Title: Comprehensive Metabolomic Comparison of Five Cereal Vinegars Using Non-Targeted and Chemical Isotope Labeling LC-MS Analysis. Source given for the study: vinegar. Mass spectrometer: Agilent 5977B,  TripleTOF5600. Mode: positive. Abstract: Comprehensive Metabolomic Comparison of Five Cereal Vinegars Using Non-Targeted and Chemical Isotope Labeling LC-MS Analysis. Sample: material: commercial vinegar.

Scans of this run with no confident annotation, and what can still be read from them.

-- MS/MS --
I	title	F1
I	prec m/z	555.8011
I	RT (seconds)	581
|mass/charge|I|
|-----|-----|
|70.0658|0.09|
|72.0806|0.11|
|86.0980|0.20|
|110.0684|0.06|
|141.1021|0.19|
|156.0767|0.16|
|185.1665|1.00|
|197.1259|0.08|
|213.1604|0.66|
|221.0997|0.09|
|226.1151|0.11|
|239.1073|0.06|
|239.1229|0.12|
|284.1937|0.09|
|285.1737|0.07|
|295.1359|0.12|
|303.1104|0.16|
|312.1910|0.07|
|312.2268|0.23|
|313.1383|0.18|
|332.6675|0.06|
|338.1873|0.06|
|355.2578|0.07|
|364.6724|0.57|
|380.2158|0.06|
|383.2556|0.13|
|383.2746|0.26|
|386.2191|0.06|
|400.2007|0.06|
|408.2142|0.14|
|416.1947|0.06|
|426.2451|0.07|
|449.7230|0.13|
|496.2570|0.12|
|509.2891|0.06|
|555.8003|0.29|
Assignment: Low-mass fragments fit 72.0806 C4H10N+, 70.0658 C4H8N+. Formula: undetermined. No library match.

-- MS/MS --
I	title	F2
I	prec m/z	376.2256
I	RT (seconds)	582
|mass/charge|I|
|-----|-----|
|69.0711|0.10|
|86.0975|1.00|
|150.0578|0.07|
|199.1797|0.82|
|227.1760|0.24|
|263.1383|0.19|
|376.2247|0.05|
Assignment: Tentatively Leu-Ile-Met, CCC(C)C(NC(=O)C(N)CC(C)C)C(=O)NC(CCSC)C(=O)O or a related isomer (C17H33N3O4S, [M+H]+). Estimated probability 0.51.
Peak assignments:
69.0711: C5H9+
86.0975: C5H12N+
150.0578: C5H12NO2S+
199.1797: C11H23N2O+
227.1760: C12H23N2O2+
376.2247: C17H34N3O4S+ (precursor)

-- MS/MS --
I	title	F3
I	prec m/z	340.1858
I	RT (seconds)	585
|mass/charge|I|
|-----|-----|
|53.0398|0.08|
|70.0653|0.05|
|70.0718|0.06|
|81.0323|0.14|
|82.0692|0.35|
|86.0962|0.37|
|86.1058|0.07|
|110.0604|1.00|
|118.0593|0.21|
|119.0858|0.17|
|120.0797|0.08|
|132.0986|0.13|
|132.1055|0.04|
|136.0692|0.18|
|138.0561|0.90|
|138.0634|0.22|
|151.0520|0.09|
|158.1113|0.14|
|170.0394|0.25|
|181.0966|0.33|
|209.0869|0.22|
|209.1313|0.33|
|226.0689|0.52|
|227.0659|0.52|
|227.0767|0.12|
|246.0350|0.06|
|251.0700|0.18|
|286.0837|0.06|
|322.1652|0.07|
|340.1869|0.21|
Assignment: Tentative composition C16H26N3O5+. Estimated probability 0.57.
Peak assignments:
53.0398: C4H5+
70.0653: C4H8N+
81.0323: C3H3N3+•
86.0962: C5H12N+
110.0604: C6H8NO+
119.0858: C9H11+
138.0561: C7H8NO2+
181.0966: C9H13N2O2+
227.0659: C9H11N2O5+
340.1869: C16H26N3O5+ (precursor)

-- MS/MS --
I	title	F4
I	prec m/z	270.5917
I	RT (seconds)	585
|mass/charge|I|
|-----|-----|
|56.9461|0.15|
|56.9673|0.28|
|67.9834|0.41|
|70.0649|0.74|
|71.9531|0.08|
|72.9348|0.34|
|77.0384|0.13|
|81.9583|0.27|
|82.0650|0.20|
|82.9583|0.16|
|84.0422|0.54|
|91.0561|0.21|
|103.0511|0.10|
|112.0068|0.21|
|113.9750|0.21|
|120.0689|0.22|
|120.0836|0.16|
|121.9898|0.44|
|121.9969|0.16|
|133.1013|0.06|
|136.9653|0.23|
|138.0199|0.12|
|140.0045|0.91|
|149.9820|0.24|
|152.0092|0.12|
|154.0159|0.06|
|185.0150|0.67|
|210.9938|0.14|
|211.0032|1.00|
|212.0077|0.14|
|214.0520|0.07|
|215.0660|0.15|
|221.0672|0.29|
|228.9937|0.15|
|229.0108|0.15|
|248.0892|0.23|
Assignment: Low-mass fragments fit 70.0649 C4H8N+. Often a marker: 70.0649 (proline immonium); isomers are possible. Formula: undetermined. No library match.

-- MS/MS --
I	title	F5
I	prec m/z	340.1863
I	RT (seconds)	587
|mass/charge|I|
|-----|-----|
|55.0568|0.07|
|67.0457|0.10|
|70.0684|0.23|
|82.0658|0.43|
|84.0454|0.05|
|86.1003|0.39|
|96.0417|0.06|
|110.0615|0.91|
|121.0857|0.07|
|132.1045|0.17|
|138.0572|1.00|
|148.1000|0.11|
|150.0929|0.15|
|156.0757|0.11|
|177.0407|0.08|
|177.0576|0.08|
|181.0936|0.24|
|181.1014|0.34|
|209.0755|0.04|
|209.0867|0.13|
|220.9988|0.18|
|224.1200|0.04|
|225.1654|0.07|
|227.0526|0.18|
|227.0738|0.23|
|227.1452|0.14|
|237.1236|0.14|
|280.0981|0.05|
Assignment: Composition C16H26N3O5+; not identified further. A better scan would help confirm this. Some main peaks are unassigned, so the spectrum may be mixed.

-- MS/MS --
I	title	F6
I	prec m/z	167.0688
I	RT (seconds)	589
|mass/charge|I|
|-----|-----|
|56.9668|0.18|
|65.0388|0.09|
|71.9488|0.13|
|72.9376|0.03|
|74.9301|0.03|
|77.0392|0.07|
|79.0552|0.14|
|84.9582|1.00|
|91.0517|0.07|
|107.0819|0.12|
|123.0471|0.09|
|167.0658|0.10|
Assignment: Tentative composition C9H11O3+. Possibly formed in the source. Some main peaks are unassigned, so the spectrum may be mixed.

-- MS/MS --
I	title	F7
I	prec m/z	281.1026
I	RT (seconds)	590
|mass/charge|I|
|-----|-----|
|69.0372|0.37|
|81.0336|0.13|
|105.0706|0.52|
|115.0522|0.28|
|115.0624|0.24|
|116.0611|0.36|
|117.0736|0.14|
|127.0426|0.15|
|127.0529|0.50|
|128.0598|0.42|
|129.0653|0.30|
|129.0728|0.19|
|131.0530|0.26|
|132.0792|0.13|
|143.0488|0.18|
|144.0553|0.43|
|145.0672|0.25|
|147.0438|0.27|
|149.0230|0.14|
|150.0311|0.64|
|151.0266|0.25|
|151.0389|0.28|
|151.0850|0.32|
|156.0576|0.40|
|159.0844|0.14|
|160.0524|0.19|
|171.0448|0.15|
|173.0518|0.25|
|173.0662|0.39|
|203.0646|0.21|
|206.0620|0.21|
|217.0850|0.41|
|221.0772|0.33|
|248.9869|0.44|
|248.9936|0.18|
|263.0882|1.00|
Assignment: Mass differences fit C6H8O6 to 105.0706. Low-mass fragments fit 144.0553 C8H6N3+, 105.0706 C8H9+. Formula: undetermined. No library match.

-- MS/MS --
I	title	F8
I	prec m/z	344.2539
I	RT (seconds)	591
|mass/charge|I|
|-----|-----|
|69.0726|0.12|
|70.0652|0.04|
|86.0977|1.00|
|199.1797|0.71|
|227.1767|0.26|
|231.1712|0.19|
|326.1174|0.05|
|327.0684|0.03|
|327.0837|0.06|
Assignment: Tentatively Leu-Ile-Val, CCC(C)C(NC(=O)C(N)CC(C)C)C(=O)NC(C(=O)O)C(C)C or a related isomer (C17H33N3O4, [M+H]+). Estimated probability 0.52.
Peak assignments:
70.0652: C4H8N+
86.0977: C5H12N+
199.1797: C11H23N2O+
227.1767: C12H23N2O2+
231.1712: C11H23N2O3+
Chance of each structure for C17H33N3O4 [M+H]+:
Ile-Ile-Val, CCC(C)C(N)C(=O)NC(C(=O)NC(C(=O)O)C(C)C)C(C)CC, p=0.18
Leu-Ile-Val, CCC(C)C(NC(=O)C(N)CC(C)C)C(=O)NC(C(=O)O)C(C)C, p=0.07
Ile-Leu-Val, CCC(C)C(N)C(=O)NC(CC(C)C)C(=O)NC(C(=O)O)C(C)C, p=0.07
Leu-Leu-Val, CC(C)CC(N)C(=O)NC(CC(C)C)C(=O)NC(C(=O)O)C(C)C, p=0.05
other, p=0.63
